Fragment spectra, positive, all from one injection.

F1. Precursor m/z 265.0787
strong (>30%): 265.079 [C10H14N2NaO5+ (precursor)] 70.065 [C4H8N+] 120.081 [C8H10N+] 122.071 86.096 [C5H12N+] 149.032 [C5H6N2NaO2+] 84.081 [C5H10N+] 72.081 [C4H10N+]
medium (5-30%): 110.071 162.007 56.050 [C3H6N+] 84.044 [C4H6NO+] 166.086 [C9H12NO2+] 136.076 [C8H10NO+] 129.102 [C6H13N2O+] 100.075 [C5H10NO+] 144.047 104.053 185.023 98.975 69.070 [C5H9+] 74.060 [C3H8NO+] 55.054 [C4H7+] 166.052 95.085 [C7H11+] 61.011 241.964 81.070 [C6H9+]
-> [M+Na]+ of C10H14N2O5; a weak lead is Thymidine, Cc1cn(C2CC(O)C(CO)O2)c(=O)[nH]c1=O or something close to it. This scan alone may not settle the call. Confidence 0.60. It comes off at 50 s.
Structure candidates for C10H14N2O5 [M+Na]+, most likely first: Thymidine, Cc1cn(C2CC(O)C(CO)O2)c(=O)[nH]c1=O 47%; Cc1cn(C2OCC(O)C2CO)c(=O)nc1O 4%; not listed 49%

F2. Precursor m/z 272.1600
strong (>30%): 70.065 [C4H8N+] 127.086 [C6H11N2O+]
medium (5-30%): 155.081 [C7H11N2O2+] 272.160 [C12H22N3O4+ (precursor)] 215.139 [C10H19N2O3+] 72.081 [C4H10N+] 86.096 [C5H12N+] 116.070 [C5H10NO2+]
weak (<5%): 175.119 129.102 255.132 173.092 84.081
-> [M+H]+ of C12H21N3O4; a weak lead is Gly-Pro-Val, CC(C)C(NC(=O)C1CCCN1C(=O)CN)C(=O)O or something close to it. Confidence 0.67. It comes off at 44 s.
Structure candidates for C12H21N3O4 [M+H]+, most likely first: Gly-Pro-Val, CC(C)C(NC(=O)C1CCCN1C(=O)CN)C(=O)O 67%; not listed 33%

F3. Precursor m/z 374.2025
strong (>30%): 86.096 [C5H12N+] 84.044 [C4H6NO+] 243.109 [C9H15N4O4+] 87.055 [C3H7N2O+] 132.077 [C4H10N3O2+] 226.082 [C9H12N3O4+]
medium (5-30%): 98.024 [C4H4NO2+] 115.050 [C4H7N2O2+] 70.029 [C3H4NO+] 172.071 [C6H10N3O3+] 339.166 [C15H23N4O5+] 209.055 72.081 [C4H10N+] 356.193 [C15H26N5O5+] 83.060 [C4H7N2+] 340.150 294.144 [C14H20N3O4+] 357.176 [C15H25N4O6+] 136.039 [C7H6NO2+] 70.065 [C4H8N+] 181.060 [C8H9N2O3+] 101.071 [C4H9N2O+] 132.102 [C6H14NO2+] 127.050 [C5H7N2O2+] 242.149 [C11H20N3O3+] 84.081 [C5H10N+] 374.203 [C15H28N5O6+ (precursor)] 69.070 [C5H9+]
-> [M+H]+ of C15H27N5O6; a weak lead is Asn-Gln-Ile, CCC(C)C(NC(=O)C(CCC(N)=O)NC(=O)C(N)CC(N)=O)C(=O)O or something close to it. Confidence 0.51. It comes off at 60 s.
Structure candidates for C15H27N5O6 [M+H]+, most likely first: Asn-Gln-Ile, CCC(C)C(NC(=O)C(CCC(N)=O)NC(=O)C(N)CC(N)=O)C(=O)O 20%; Asn-Gln-Leu, CC(C)CC(NC(=O)C(CCC(N)=O)NC(=O)C(N)CC(N)=O)C(=O)O 11%; not listed 69%

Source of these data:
Organism: Mus musculus
Mass spectrometer: Q Exactive
Material: small intestine contents
Method: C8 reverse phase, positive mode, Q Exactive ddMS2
Treatment: uninfected control
Time: 89 days post infection
Project: Mice GIMap Small-Intestine Positive
